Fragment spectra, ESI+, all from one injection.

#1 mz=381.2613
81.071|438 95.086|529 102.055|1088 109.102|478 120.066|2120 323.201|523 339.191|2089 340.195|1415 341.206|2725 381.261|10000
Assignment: Best ion formula, uncertain: C22H37O5+. A better scan would help confirm this. Observed at 5.2 min.

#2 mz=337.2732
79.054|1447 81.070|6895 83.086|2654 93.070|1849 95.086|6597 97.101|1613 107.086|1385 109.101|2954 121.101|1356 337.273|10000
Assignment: Tentatively the lipid MG 18:2 (C21H38O4, [M+H-H2O]+). Observed at 5.3 min.
Fragment ions: 79.054: C6H7+; 81.070: C6H9+; 83.086: C6H11+; 93.070: C7H9+; 95.086: C7H11+; 97.101: C7H13+; 107.086: C8H11+; 109.101: C8H13+; 121.101: C9H13+; 337.273: precursor

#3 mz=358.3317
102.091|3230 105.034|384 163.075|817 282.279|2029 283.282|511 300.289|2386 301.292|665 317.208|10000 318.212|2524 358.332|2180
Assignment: C21H44NO3+; most likely C21H43NO3 as [M+H]+. No structure assigned. Much of the strong signal is not assigned to this ion. Observed at 5.3 min.

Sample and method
Organism: Zea mays with Bacillus subtilis
Acquired on: Q-Exactive
Preparation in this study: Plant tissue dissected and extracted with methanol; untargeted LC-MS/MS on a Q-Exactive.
Material: corn plant tissue
Treatment: Bacillus subtilis inoculation
Extract: methanol
Title: Corn-Bacillus Interaction V
Keywords: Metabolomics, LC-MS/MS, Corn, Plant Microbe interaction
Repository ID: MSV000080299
